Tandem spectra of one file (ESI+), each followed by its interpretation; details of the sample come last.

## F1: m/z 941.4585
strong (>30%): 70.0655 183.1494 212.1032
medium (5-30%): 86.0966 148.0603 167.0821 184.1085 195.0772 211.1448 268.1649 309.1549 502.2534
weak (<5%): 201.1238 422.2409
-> Likely formula C40H64N10O16 ([M+H]+, ion C40H65N10O16+). Confidence 0.78. RT = 2.9 min.
Peaks:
- m/z 212.1032 C9H14N3O3+
- m/z 211.1448 C11H19N2O2+
- m/z 201.1238 C9H17N2O3+
- m/z 195.0772 C9H11N2O3+
- m/z 184.1085 C8H14N3O2+
- m/z 183.1494 C10H19N2O+
- m/z 167.0821 C8H11N2O2+
- m/z 148.0603 C5H10NO4+
- m/z 86.0966 C5H12N+
- m/z 70.0655 C4H8N+

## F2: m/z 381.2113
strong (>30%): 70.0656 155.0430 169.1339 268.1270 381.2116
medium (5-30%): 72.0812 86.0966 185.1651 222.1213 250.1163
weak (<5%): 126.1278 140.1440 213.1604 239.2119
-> Ion formula probably C16H30N4NaO5+. Confidence 0.72. RT = 2.7 min.
Peaks:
- m/z 381.2116 precursor
- m/z 268.1270 C10H19N3NaO4+
- m/z 250.1163 C10H17N3NaO3+
- m/z 239.2119 C14H27N2O+
- m/z 222.1213 C9H17N3NaO2+
- m/z 213.1604 C11H21N2O2+
- m/z 185.1651 C10H21N2O+
- m/z 169.1339 C9H17N2O+
- m/z 155.0430 C4H8N2NaO3+
- m/z 126.1278 C8H16N+
- m/z 86.0966 C5H12N+
- m/z 72.0812 C4H10N+
- m/z 70.0656 C4H8N+

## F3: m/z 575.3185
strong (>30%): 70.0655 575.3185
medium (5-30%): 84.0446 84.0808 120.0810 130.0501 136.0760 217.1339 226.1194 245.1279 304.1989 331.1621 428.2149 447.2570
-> By mass alone: 136.0760 C8H10NO+, 130.0501 C5H8NO3+, 120.0810 C8H10N+, 84.0808 C5H10N+, 84.0446 C4H6NO+, 70.0655 C4H8N+. Commonly read as 120.0810 (phenylalanine immonium), 70.0655 (proline immonium), though other structures fit. RT = 2.5 min

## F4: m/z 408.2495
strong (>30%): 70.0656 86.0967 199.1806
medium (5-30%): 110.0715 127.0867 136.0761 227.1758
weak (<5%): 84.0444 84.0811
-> [M+H]+ of C21H33N3O5; a weak lead is Leu-Ile-Tyr, CCC(C)C(NC(=O)C(N)CC(C)C)C(=O)NC(Cc1ccc(O)cc1)C(=O)O or something close to it. Class: Polypeptides. Confidence 0.52. RT = 2.9 min.
Possible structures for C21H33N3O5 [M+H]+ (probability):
- Leu-Ile-Tyr, CCC(C)C(NC(=O)C(N)CC(C)C)C(=O)NC(Cc1ccc(O)cc1)C(=O)O 0.05
- Leu-Leu-Tyr, CC(C)CC(N)C(=O)NC(CC(C)C)C(=O)NC(Cc1ccc(O)cc1)C(=O)O 0.05
- Ile-Ile-Tyr, CCC(C)C(N)C(=O)NC(C(=O)NC(Cc1ccc(O)cc1)C(=O)O)C(C)CC 0.03
- Ile-Leu-Tyr, CCC(C)C(N)C(=O)NC(CC(C)C)C(=O)NC(Cc1ccc(O)cc1)C(=O)O 0.03
- not listed 0.84
Peaks:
- m/z 227.1758 C12H23N2O2+
- m/z 199.1806 C11H23N2O+
- m/z 136.0761 C8H10NO+
- m/z 127.0867 C6H11N2O+
- m/z 110.0715 C5H8N3+
- m/z 86.0967 C5H12N+
- m/z 70.0656 C4H8N+

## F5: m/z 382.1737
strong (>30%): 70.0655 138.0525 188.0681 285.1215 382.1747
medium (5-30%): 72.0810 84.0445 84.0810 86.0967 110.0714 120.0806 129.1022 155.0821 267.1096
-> Likely Phe-Pro-Pro, NC(Cc1ccccc1)C(=O)N1CCCC1C(=O)N1CCCC1C(=O)O or a close isomer (C19H25N3O4, [M+Na]+). Confidence 0.72. RT = 2.5 min.
Possible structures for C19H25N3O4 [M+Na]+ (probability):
- Phe-Pro-Pro, NC(Cc1ccccc1)C(=O)N1CCCC1C(=O)N1CCCC1C(=O)O 0.72
- not listed 0.28
Peaks:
- m/z 382.1747 precursor
- m/z 285.1215 C14H18N2NaO3+
- m/z 267.1096 C14H16N2NaO2+
- m/z 188.0681 C9H11NNaO2+
- m/z 155.0821 C7H11N2O2+
- m/z 138.0525 C5H9NNaO2+
- m/z 129.1022 C6H13N2O+
- m/z 120.0806 C8H10N+
- m/z 110.0714 C5H8N3+
- m/z 86.0967 C5H12N+
- m/z 84.0810 C5H10N+
- m/z 84.0445 C4H6NO+
- m/z 72.0810 C4H10N+
- m/z 70.0655 C4H8N+

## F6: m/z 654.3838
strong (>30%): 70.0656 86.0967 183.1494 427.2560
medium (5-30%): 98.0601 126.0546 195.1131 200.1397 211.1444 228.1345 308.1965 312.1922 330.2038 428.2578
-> [M+H]+ of C30H51N7O9; a weak lead is CCC(C)C(NC(=O)C(N)CC(N)=O)C(=O)N1CCCC1C(=O)N1CCCC1C(=O)NC(CC(C)C)C(=O)NC(C(=O)O)C(C)O or something close to it. Class: Polypeptides. Confidence 0.52. RT = 2.9 min.
Possible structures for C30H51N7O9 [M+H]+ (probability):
- CCC(C)C(NC(=O)C(N)CC(N)=O)C(=O)N1CCCC1C(=O)N1CCCC1C(=O)NC(CC(C)C)C(=O)NC(C(=O)O)C(C)O 0.52
- CC(C)CC(NC(=O)C1CCCN1C(=O)C1CCCN1C(=O)C(CC(C)C)NC(=O)C(N)CC(N)=O)C(=O)NC(C(=O)O)C(C)O 0.06
- CCC(C)C(NC(=O)C1CCCN1C(=O)C1CCCN1C(=O)C(NC(=O)C(N)CC(N)=O)C(C)CC)C(=O)NC(C(=O)O)C(C)O (in silico) 0.03
- not listed 0.39
Peaks:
- m/z 427.2560 C20H35N4O6+
- m/z 312.1922 C15H26N3O4+
- m/z 308.1965 C16H26N3O3+
- m/z 228.1345 C10H18N3O3+
- m/z 211.1444 C11H19N2O2+
- m/z 200.1397 C9H18N3O2+
- m/z 195.1131 C10H15N2O2+
- m/z 183.1494 C10H19N2O+
- m/z 126.0546 C6H8NO2+
- m/z 98.0601 C5H8NO+
- m/z 86.0967 C5H12N+
- m/z 70.0656 C4H8N+

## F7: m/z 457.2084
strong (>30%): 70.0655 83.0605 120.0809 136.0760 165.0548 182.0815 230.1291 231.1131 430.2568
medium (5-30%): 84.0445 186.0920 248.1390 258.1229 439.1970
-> Likely Gln-Phe-Tyr, NC(=O)CCC(N)C(=O)NC(Cc1ccccc1)C(=O)NC(Cc1ccc(O)cc1)C(=O)O or a close isomer (C23H28N4O6, [M+H]+). Confidence 0.73. RT = 2.5 min.
Possible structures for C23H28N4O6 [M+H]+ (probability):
- Gln-Phe-Tyr, NC(=O)CCC(N)C(=O)NC(Cc1ccccc1)C(=O)NC(Cc1ccc(O)cc1)C(=O)O 0.73
- not listed 0.27
Peaks:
- m/z 439.1970 C23H27N4O5+
- m/z 248.1390 C13H18N3O2+
- m/z 231.1131 C13H15N2O2+
- m/z 230.1291 C13H16N3O+
- m/z 186.0920 C12H12NO+
- m/z 182.0815 C9H12NO3+
- m/z 165.0548 C9H9O3+
- m/z 136.0760 C8H10NO+
- m/z 120.0809 C8H10N+
- m/z 84.0445 C4H6NO+
- m/z 83.0605 C4H7N2+
- m/z 70.0655 C4H8N+

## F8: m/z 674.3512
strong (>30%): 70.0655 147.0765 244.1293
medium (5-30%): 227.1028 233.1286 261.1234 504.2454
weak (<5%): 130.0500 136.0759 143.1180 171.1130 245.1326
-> [M+H]+ of C32H47N7O9; a weak lead is CC(N)C(=O)NC(C(=O)N1CCCC1C(=O)NC(Cc1ccc(O)cc1)C(=O)N1CCCC1C(=O)NC(CCC(N)=O)C(=O)O)C(C)C or something close to it. Confidence 0.56. RT = 2.4 min.
Possible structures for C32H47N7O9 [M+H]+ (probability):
- CC(N)C(=O)NC(C(=O)N1CCCC1C(=O)NC(Cc1ccc(O)cc1)C(=O)N1CCCC1C(=O)NC(CCC(N)=O)C(=O)O)C(C)C 0.56
- not listed 0.44
Peaks:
- m/z 504.2454 C24H34N5O7+
- m/z 261.1234 C14H17N2O3+
- m/z 244.1293 C10H18N3O4+
- m/z 233.1286 C13H17N2O2+
- m/z 227.1028 C10H15N2O4+
- m/z 147.0765 C5H11N2O3+
- m/z 143.1180 C7H15N2O+
- m/z 130.0500 C5H8NO3+
- m/z 70.0655 C4H8N+

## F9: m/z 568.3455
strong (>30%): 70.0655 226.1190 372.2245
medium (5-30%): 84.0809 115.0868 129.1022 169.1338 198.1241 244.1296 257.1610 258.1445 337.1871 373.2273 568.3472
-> Likely CC(C)C(NC(=O)C1CCCN1)C(=O)N1CCCC1C(=O)NC(CCC(N)=O)C(=O)NC(CCCCN)C(=O)O or a close isomer (C26H45N7O7, [M+H]+). Class: Polypeptides. Confidence 0.75. RT = 2.4 min.
Possible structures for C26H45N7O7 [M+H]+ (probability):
- CC(C)C(NC(=O)C1CCCN1)C(=O)N1CCCC1C(=O)NC(CCC(N)=O)C(=O)NC(CCCCN)C(=O)O 0.75
- not listed 0.25
Peaks:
- m/z 568.3472 precursor
- m/z 372.2245 C16H30N5O5+
- m/z 337.1871 C16H25N4O4+
- m/z 258.1445 C11H20N3O4+
- m/z 257.1610 C11H21N4O3+
- m/z 244.1296 C10H18N3O4+
- m/z 226.1190 C10H16N3O3+
- m/z 198.1241 C9H16N3O2+
- m/z 169.1338 C9H17N2O+
- m/z 129.1022 C6H13N2O+
- m/z 115.0868 C5H11N2O+
- m/z 84.0809 C5H10N+
- m/z 70.0655 C4H8N+

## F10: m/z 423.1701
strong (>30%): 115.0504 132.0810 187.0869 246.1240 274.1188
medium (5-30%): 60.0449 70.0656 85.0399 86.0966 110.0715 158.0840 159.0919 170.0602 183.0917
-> [M+H]+ of C19H26N4O5S; a weak lead is CSCCC(NC(=O)C(Cc1c[nH]c2ccccc12)NC(=O)C(N)CO)C(=O)O or something close to it. Confidence 0.52. RT = 2.8 min.
Possible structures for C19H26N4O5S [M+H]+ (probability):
- CSCCC(NC(=O)C(Cc1c[nH]c2ccccc12)NC(=O)C(N)CO)C(=O)O 0.42
- not listed 0.58
Peaks:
- m/z 274.1188 C14H16N3O3+
- m/z 246.1240 C13H16N3O2+
- m/z 187.0869 C11H11N2O+
- m/z 159.0919 C10H11N2+
- m/z 132.0810 C9H10N+
- m/z 115.0504 C4H7N2O2+
- m/z 110.0715 C5H8N3+
- m/z 86.0966 C5H12N+
- m/z 85.0399 C3H5N2O+
- m/z 70.0656 C4H8N+
- m/z 60.0449 C2H6NO+

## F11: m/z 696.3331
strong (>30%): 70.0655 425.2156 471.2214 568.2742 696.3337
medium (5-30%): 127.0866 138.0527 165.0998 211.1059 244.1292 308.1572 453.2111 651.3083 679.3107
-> [M+Na]+ of C32H47N7O9; a weak lead is CC(N)C(=O)NC(C(=O)N1CCCC1C(=O)NC(Cc1ccc(O)cc1)C(=O)N1CCCC1C(=O)NC(CCC(N)=O)C(=O)O)C(C)C or something close to it. Class: Carboxylic acids and derivatives. Confidence 0.63. RT = 2.4 min.
Possible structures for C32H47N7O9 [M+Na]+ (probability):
- CC(N)C(=O)NC(C(=O)N1CCCC1C(=O)NC(Cc1ccc(O)cc1)C(=O)N1CCCC1C(=O)NC(CCC(N)=O)C(=O)O)C(C)C 0.63
- not listed 0.37
Peaks:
- m/z 696.3337 precursor
- m/z 211.1059 C8H16N2NaO3+
- m/z 165.0998 C7H14N2NaO+
- m/z 127.0866 C6H11N2O+
- m/z 70.0655 C4H8N+

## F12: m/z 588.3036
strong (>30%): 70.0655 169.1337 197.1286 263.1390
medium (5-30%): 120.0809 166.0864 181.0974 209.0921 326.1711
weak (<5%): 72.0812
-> [M+H]+ of C29H41N5O8; a weak lead is CC(C)C(NC(=O)C1CCCN1)C(=O)NC(CCC(=O)O)C(=O)N1CCCC1C(=O)NC(Cc1ccccc1)C(=O)O or something close to it. Confidence 0.52. RT = 3.0 min.
Possible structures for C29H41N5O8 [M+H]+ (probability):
- CC(C)C(NC(=O)C1CCCN1)C(=O)NC(CCC(=O)O)C(=O)N1CCCC1C(=O)NC(Cc1ccccc1)C(=O)O 0.39
- CC(C)C(N)C(=O)N1CCCC1C(=O)NC(CCC(=O)O)C(=O)N1CCCC1C(=O)NC(Cc1ccccc1)C(=O)O (in silico) 0.06
- not listed 0.55
Peaks:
- m/z 326.1711 C15H24N3O5+
- m/z 263.1390 C14H19N2O3+
- m/z 209.0921 C10H13N2O3+
- m/z 197.1286 C10H17N2O2+
- m/z 181.0974 C9H13N2O2+
- m/z 169.1337 C9H17N2O+
- m/z 166.0864 C9H12NO2+
- m/z 120.0809 C8H10N+
- m/z 70.0655 C4H8N+

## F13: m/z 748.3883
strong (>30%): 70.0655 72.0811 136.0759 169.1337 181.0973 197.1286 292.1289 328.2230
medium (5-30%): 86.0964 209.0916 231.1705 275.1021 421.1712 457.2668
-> [M+H]+ of C35H53N7O11; a weak lead is CC(C)CC(NC(=O)C(NC(=O)C1CCCN1C(=O)C(CCC(=O)O)NC(=O)C(CCC(N)=O)NC(=O)C(N)Cc1ccc(O)cc1)C(C)C)C(=O)O or something close to it. Class: Carboxylic acids and derivatives. Confidence 0.54. RT = 3.0 min.
Possible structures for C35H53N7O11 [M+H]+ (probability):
- CC(C)CC(NC(=O)C(NC(=O)C1CCCN1C(=O)C(CCC(=O)O)NC(=O)C(CCC(N)=O)NC(=O)C(N)Cc1ccc(O)cc1)C(C)C)C(=O)O 0.54
- not listed 0.46
Peaks:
- m/z 328.2230 C16H30N3O4+
- m/z 292.1289 C14H18N3O4+
- m/z 275.1021 C14H15N2O4+
- m/z 231.1705 C11H23N2O3+
- m/z 209.0916 C10H13N2O3+
- m/z 197.1286 C10H17N2O2+
- m/z 181.0973 C9H13N2O2+
- m/z 169.1337 C9H17N2O+
- m/z 136.0759 C8H10NO+
- m/z 86.0964 C5H12N+
- m/z 72.0811 C4H10N+
- m/z 70.0655 C4H8N+

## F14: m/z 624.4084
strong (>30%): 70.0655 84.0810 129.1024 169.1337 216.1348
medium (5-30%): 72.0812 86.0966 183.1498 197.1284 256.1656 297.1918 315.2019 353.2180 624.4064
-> Likely formula C30H53N7O7 ([M+H]+, ion C30H54N7O7+). Confidence 0.74. RT = 2.6 min.
Peaks:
- m/z 624.4064 precursor
- m/z 353.2180 C17H29N4O4+
- m/z 256.1656 C12H22N3O3+
- m/z 216.1348 C9H18N3O3+
- m/z 197.1284 C10H17N2O2+
- m/z 183.1498 C10H19N2O+
- m/z 169.1337 C9H17N2O+
- m/z 129.1024 C6H13N2O+
- m/z 86.0966 C5H12N+
- m/z 84.0810 C5H10N+
- m/z 72.0812 C4H10N+
- m/z 70.0655 C4H8N+

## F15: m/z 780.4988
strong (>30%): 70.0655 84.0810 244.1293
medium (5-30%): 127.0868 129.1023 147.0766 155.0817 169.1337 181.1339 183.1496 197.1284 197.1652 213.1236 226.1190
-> By mass alone: 169.1337 C9H17N2O+, 155.0817 C7H11N2O2+, 147.0766 C5H11N2O3+, 129.1023 C6H13N2O+, 127.0868 C6H11N2O+, 84.0810 C5H10N+, 70.0655 C4H8N+. Commonly read as 84.0810 (lysine or pipecolate immonium), 70.0655 (proline immonium), though other structures fit. RT = 2.6 min

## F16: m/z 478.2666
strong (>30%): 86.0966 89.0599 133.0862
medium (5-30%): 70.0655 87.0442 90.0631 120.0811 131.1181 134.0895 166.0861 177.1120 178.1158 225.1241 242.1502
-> By mass alone: 133.0862 C6H13O3+, 131.1181 C6H15N2O+, 120.0811 C8H10N+, 89.0599 C4H9O2+, 87.0442 C4H7O2+, 86.0966 C5H12N+, 70.0655 C4H8N+. Commonly read as 133.0862 (polyethylene glycol unit), 89.0599 (polyethylene glycol unit), 86.0966 (leucine or isoleucine immonium), though other structures fit. RT = 2.7 min

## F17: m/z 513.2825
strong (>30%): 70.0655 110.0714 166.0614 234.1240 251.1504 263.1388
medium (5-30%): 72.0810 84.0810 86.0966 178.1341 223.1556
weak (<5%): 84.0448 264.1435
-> [M+H]+ of C26H36N6O5; a weak lead is Angiotensin I/II (5-8), CCC(C)C(N)C(=O)NC(Cc1cnc[nH]1)C(=O)N1CCCC1C(=O)NC(Cc1ccccc1)C(=O)O or something close to it. Class: Polypeptides. Confidence 0.53. RT = 2.5 min.
Possible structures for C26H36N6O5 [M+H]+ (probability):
- Angiotensin I/II (5-8), CCC(C)C(N)C(=O)NC(Cc1cnc[nH]1)C(=O)N1CCCC1C(=O)NC(Cc1ccccc1)C(=O)O 0.53
- CC(C)CC(N)C(=O)NC(Cc1cnc[nH]1)C(=O)N1CCCC1C(=O)NC(Cc1ccccc1)C(=O)O (in silico) 0.05
- not listed 0.42
Peaks:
- m/z 263.1388 C14H19N2O3+
- m/z 251.1504 C12H19N4O2+
- m/z 234.1240 C12H16N3O2+
- m/z 223.1556 C11H19N4O+
- m/z 178.1341 C10H16N3+
- m/z 166.0614 C7H8N3O2+
- m/z 110.0714 C5H8N3+
- m/z 86.0966 C5H12N+
- m/z 84.0810 C5H10N+
- m/z 72.0810 C4H10N+
- m/z 70.0655 C4H8N+

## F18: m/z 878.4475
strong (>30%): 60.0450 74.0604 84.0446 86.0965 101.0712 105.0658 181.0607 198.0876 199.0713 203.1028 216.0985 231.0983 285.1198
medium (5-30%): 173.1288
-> By mass alone: 173.1288 C8H17N2O2+, 105.0658 C3H9N2O2+, 101.0712 C4H9N2O+, 86.0965 C5H12N+, 84.0446 C4H6NO+, 74.0604 C3H8NO+, 60.0450 C2H6NO+. Commonly read as 86.0965 (leucine or isoleucine immonium), 84.0446 (glutamate or glutamine fragment), though other structures fit. RT = 2.9 min

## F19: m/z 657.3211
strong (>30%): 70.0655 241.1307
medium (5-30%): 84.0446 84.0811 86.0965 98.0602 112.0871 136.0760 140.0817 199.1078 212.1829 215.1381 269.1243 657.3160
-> By mass alone: 140.0817 C6H10N3O+, 136.0760 C8H10NO+, 112.0871 C5H10N3+, 98.0602 C5H8NO+, 86.0965 C5H12N+, 84.0811 C5H10N+, 84.0446 C4H6NO+, 70.0655 C4H8N+. Commonly read as 70.0655 (proline immonium), though other structures fit. RT = 2.6 min

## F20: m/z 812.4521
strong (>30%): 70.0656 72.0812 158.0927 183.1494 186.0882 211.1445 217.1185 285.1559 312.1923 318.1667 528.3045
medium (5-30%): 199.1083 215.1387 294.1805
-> Ion formula probably C36H62N9O12+. Confidence 0.74. RT = 2.6 min.
Peaks:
- m/z 217.1185 C9H17N2O4+
- m/z 215.1387 C10H19N2O3+
- m/z 211.1445 C11H19N2O2+
- m/z 199.1083 C9H15N2O3+
- m/z 186.0882 C7H12N3O3+
- m/z 183.1494 C10H19N2O+
- m/z 158.0927 C6H12N3O2+
- m/z 72.0812 C4H10N+
- m/z 70.0656 C4H8N+

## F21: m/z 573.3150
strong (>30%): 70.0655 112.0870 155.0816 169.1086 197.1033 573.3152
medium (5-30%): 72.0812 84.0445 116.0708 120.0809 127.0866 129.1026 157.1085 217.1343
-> [M+H]+ of C27H40N8O6; a weak lead is NC(N)=NCCCC(N)C(=O)NCC(=O)N1CCCC1C(=O)NC(Cc1ccccc1)C(=O)N1CCCC1C(=O)O or something close to it. Confidence 0.51. RT = 2.5 min.
Peaks:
- m/z 573.3152 precursor
- m/z 217.1343 C13H17N2O+
- m/z 197.1033 C8H13N4O2+
- m/z 169.1086 C7H13N4O+
- m/z 157.1085 C6H13N4O+
- m/z 155.0816 C7H11N2O2+
- m/z 129.1026 C6H13N2O+
- m/z 127.0866 C6H11N2O+
- m/z 120.0809 C8H10N+
- m/z 116.0708 C5H10NO2+
- m/z 112.0870 C5H10N3+
- m/z 84.0445 C4H6NO+
- m/z 72.0812 C4H10N+
- m/z 70.0655 C4H8N+

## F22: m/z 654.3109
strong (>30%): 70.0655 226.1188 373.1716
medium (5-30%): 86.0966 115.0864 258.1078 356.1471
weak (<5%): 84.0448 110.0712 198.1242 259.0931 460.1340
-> By mass alone: 115.0864 C5H11N2O+, 86.0966 C5H12N+, 70.0655 C4H8N+. Commonly read as 86.0966 (leucine or isoleucine immonium), 70.0655 (proline immonium), though other structures fit. RT = 2.5 min

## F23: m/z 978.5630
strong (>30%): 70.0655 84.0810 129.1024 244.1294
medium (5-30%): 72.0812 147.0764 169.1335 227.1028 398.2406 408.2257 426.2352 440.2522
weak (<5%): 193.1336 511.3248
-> By mass alone: 169.1335 C9H17N2O+, 147.0764 C5H11N2O3+, 129.1024 C6H13N2O+, 84.0810 C5H10N+, 72.0812 C4H10N+, 70.0655 C4H8N+. Commonly read as 84.0810 (lysine or pipecolate immonium), 70.0655 (proline immonium), though other structures fit. RT = 2.9 min

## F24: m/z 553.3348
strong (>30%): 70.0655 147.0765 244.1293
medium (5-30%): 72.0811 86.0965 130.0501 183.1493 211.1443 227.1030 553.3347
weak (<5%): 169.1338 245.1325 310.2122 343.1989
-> [M+H]+ of C26H44N6O7; a weak lead is CC(C)CC(N)C(=O)N1CCCC1C(=O)NC(C(=O)N1CCCC1C(=O)NC(CCC(N)=O)C(=O)O)C(C)C or something close to it. Confidence 0.55. RT = 2.5 min.
Possible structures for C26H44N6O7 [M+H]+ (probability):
- CC(C)CC(N)C(=O)N1CCCC1C(=O)NC(C(=O)N1CCCC1C(=O)NC(CCC(N)=O)C(=O)O)C(C)C 0.55
- not listed 0.45
Peaks:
- m/z 553.3347 precursor
- m/z 244.1293 C10H18N3O4+
- m/z 227.1030 C10H15N2O4+
- m/z 211.1443 C11H19N2O2+
- m/z 183.1493 C10H19N2O+
- m/z 147.0765 C5H11N2O3+
- m/z 130.0501 C5H8NO3+
- m/z 86.0965 C5H12N+
- m/z 72.0811 C4H10N+
- m/z 70.0655 C4H8N+

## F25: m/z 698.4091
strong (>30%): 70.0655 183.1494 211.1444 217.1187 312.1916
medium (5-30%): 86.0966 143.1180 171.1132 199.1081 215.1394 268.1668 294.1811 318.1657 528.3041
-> Likely formula C32H55N7O10 ([M+H]+, ion C32H56N7O10+). Confidence 0.84. RT = 2.6 min.
Peaks:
- m/z 528.3041 C24H42N5O8+
- m/z 318.1657 C13H24N3O6+
- m/z 312.1916 C15H26N3O4+
- m/z 294.1811 C15H24N3O3+
- m/z 268.1668 C13H22N3O3+
- m/z 217.1187 C9H17N2O4+
- m/z 215.1394 C10H19N2O3+
- m/z 211.1444 C11H19N2O2+
- m/z 199.1081 C9H15N2O3+
- m/z 183.1494 C10H19N2O+
- m/z 171.1132 C8H15N2O2+
- m/z 143.1180 C7H15N2O+
- m/z 86.0966 C5H12N+
- m/z 70.0655 C4H8N+

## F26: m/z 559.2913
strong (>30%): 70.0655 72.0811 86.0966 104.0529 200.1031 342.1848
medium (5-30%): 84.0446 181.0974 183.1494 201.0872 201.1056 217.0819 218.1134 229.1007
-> [M+H]+ of C24H42N6O7S; a weak lead is CCC(C)C(NC(=O)C1CCCN1C(=O)C(N)CCSC)C(=O)NC(CCC(N)=O)C(=O)NC(C)C(=O)O or something close to it. Class: Polypeptides. Confidence 0.52. RT = 2.5 min.
Possible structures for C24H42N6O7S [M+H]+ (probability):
- CCC(C)C(NC(=O)C1CCCN1C(=O)C(N)CCSC)C(=O)NC(CCC(N)=O)C(=O)NC(C)C(=O)O 0.28
- not listed 0.72
Peaks:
- m/z 342.1848 C16H28N3O3S+
- m/z 218.1134 C8H16N3O4+
- m/z 217.0819 C8H13N2O5+
- m/z 201.0872 C8H13N2O4+
- m/z 200.1031 C8H14N3O3+
- m/z 183.1494 C10H19N2O+
- m/z 181.0974 C9H13N2O2+
- m/z 104.0529 C4H10NS+
- m/z 86.0966 C5H12N+
- m/z 84.0446 C4H6NO+
- m/z 72.0811 C4H10N+
- m/z 70.0655 C4H8N+

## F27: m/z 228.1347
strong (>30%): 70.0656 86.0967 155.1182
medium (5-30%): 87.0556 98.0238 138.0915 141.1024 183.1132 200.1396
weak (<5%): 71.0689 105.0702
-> Ion formula probably C10H18N3O3+. The call may need more than this one scan. Confidence 0.83. RT = 2.7 min.
Peaks:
- m/z 200.1396 C9H18N3O2+
- m/z 183.1132 C9H15N2O2+
- m/z 155.1182 C8H15N2O+
- m/z 141.1024 C7H13N2O+
- m/z 138.0915 C8H12NO+
- m/z 105.0702 C8H9+
- m/z 98.0238 C4H4NO2+
- m/z 87.0556 C3H7N2O+
- m/z 86.0967 C5H12N+
- m/z 70.0656 C4H8N+

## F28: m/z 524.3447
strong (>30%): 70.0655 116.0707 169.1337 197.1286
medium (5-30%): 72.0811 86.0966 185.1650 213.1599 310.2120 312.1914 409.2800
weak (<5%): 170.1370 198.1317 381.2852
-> [M+H]+ of C26H45N5O6; a weak lead is CC(C)CC(NC(=O)C(N)C(C)C)C(=O)N1CCCC1C(=O)NC(C(=O)N1CCCC1C(=O)O)C(C)C or something close to it. Confidence 0.61. RT = 3.1 min.
Possible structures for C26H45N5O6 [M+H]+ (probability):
- CC(C)CC(NC(=O)C(N)C(C)C)C(=O)N1CCCC1C(=O)NC(C(=O)N1CCCC1C(=O)O)C(C)C 0.61
- CCC(C)C(NC(=O)C(N)C(C)C)C(=O)N1CCCC1C(=O)NC(C(=O)N1CCCC1C(=O)O)C(C)C (in silico) 0.03
- not listed 0.36
Peaks:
- m/z 409.2800 C21H37N4O4+
- m/z 381.2852 C20H37N4O3+
- m/z 312.1914 C15H26N3O4+
- m/z 310.2120 C16H28N3O3+
- m/z 213.1599 C11H21N2O2+
- m/z 197.1286 C10H17N2O2+
- m/z 185.1650 C10H21N2O+
- m/z 169.1337 C9H17N2O+
- m/z 116.0707 C5H10NO2+
- m/z 86.0966 C5H12N+
- m/z 72.0811 C4H10N+
- m/z 70.0655 C4H8N+

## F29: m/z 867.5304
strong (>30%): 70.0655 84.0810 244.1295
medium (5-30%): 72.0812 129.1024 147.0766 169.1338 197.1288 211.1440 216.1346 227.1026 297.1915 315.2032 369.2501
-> By mass alone: 169.1338 C9H17N2O+, 147.0766 C5H11N2O3+, 129.1024 C6H13N2O+, 84.0810 C5H10N+, 72.0812 C4H10N+, 70.0655 C4H8N+. Commonly read as 84.0810 (lysine or pipecolate immonium), 70.0655 (proline immonium), though other structures fit. RT = 2.6 min

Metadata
Species: Homo sapiens
Instrument: Q Exactive
Extract: 80% methanol
Time: waking
Material: saliva
Data set: SEED - Saliva Dataset
